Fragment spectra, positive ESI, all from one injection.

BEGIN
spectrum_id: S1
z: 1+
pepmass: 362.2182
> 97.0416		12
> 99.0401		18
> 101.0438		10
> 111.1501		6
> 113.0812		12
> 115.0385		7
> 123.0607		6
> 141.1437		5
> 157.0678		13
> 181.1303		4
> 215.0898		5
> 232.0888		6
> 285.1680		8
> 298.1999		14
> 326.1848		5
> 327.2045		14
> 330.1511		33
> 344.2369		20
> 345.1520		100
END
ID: Composition C17H32NO7+; not identified further. A better scan would help confirm this. Some main peaks are unassigned, so the spectrum may be mixed. RT 147 s.

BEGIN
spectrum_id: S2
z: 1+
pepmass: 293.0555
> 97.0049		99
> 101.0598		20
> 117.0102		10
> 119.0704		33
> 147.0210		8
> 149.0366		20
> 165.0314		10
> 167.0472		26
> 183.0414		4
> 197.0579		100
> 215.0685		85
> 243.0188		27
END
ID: Likely inorganic or metal-containing ion. A better scan would help confirm this. RT 139 s.

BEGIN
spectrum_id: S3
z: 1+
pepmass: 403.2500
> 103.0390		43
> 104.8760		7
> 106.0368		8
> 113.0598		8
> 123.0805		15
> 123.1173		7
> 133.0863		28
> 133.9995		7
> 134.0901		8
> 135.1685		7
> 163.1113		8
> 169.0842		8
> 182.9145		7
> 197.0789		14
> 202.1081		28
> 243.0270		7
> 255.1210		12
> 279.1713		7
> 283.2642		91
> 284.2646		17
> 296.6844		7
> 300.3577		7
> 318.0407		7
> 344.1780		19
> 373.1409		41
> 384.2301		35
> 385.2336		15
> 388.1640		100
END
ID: Precursor loses C3H9N to 344.1780. Small ions: 133.0863 C6H13O3+, 123.1173 C9H15+, 113.0598 C6H9O2+, 103.0390 C4H7O3+. RT 138 s.

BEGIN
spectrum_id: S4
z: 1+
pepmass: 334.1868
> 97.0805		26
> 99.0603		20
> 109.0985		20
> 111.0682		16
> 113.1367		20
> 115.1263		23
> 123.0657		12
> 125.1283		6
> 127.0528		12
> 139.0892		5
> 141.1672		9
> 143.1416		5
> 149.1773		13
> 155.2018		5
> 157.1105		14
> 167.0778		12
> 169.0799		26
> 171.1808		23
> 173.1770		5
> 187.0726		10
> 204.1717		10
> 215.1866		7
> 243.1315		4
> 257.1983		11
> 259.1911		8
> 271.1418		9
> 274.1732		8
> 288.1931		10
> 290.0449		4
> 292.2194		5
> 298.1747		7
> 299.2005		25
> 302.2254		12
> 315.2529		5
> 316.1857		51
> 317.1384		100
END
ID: Composition C15H28NO7+; not identified further. A better scan would help confirm this. Some main peaks are unassigned, so the spectrum may be mixed. RT 144 s.

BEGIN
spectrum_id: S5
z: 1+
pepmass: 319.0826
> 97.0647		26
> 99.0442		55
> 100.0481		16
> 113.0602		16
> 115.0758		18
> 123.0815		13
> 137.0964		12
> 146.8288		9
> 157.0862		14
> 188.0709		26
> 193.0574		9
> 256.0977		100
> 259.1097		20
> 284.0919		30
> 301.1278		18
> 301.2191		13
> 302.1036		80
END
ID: Small ions: 137.0964 C9H13O+, 115.0758 C6H11O2+, 113.0602 C6H9O2+, 99.0442 C5H7O2+. RT 142 s.

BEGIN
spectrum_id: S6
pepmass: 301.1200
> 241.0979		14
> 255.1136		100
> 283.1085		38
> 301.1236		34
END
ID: C16H17N2O4+; most likely C16H16N2O4 as [M+H]+. No structure assigned. RT 146 s.
Peak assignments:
  241.0979 C14H13N2O2+ loss of C2H4O2
  255.1136 C15H15N2O2+ loss of CH2O2
  283.1085 C16H15N2O3+ loss of H2O
Structure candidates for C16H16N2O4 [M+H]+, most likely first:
  C=CC1=C(C)C(=CC2=C(C)C(=CCC(=O)O)C(=O)N2)NC1=O (in silico): 0.05
  C=CC1=C(C)C(=O)NC1=CC1=C(C)C(=CCC(=O)O)C(=O)N1 (in silico): 0.05
  none of these: 0.90

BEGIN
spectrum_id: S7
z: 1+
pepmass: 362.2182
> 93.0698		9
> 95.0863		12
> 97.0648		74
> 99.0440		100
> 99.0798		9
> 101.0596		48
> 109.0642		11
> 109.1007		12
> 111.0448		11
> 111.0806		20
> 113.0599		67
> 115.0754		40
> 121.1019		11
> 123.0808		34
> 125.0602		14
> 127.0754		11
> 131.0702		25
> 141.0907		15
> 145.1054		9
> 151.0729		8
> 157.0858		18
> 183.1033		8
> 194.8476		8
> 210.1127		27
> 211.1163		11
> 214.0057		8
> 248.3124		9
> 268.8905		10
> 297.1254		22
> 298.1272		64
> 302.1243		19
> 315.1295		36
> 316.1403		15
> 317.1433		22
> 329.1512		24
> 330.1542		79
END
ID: Composition C17H32NO7+; not identified further. A better scan would help confirm this. RT 147 s.
Peak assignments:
  93.0698 C7H9+
  95.0863 C7H11+
  97.0648 C6H9O+
  99.0440 C5H7O2+
  99.0798 C6H11O+
  101.0596 C5H9O2+
  109.0642 C7H9O+
  109.1007 C8H13+
  111.0448 C6H7O2+
  111.0806 C7H11O+
  113.0599 C6H9O2+
  115.0754 C6H11O2+
  121.1019 C9H13+
  123.0808 C8H11O+
  125.0602 C7H9O2+
  127.0754 C7H11O2+
  131.0702 C6H11O3+
  141.0907 C8H13O2+
  157.0858 C8H13O3+
Structure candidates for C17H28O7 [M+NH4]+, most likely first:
  [6-oxo-6-(2-prop-2-enoyloxyethoxy)hexyl] 6-hydroxyhexanoate, C=CC(=O)OCCOC(=O)CCCCCOC(=O)CCCCCO: 0.10
  C=CC(=O)OCCCOC(C1COC(C)(C)O1)C1COC(C)(C)O1: 0.04
  none of these: 0.86

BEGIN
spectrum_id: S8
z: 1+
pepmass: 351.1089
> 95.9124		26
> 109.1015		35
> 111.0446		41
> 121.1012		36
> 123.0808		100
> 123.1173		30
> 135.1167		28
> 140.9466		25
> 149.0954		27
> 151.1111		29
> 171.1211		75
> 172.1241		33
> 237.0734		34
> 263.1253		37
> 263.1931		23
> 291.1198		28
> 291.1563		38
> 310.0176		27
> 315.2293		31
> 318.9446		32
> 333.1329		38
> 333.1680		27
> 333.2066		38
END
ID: Small ions: 135.1167 C10H15+, 123.1173 C9H15+, 123.0808 C8H11O+, 121.1012 C9H13+, 111.0446 C6H7O2+, 109.1015 C8H13+. RT 140 s.

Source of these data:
Acquired on: LTQ Velos ETD
Run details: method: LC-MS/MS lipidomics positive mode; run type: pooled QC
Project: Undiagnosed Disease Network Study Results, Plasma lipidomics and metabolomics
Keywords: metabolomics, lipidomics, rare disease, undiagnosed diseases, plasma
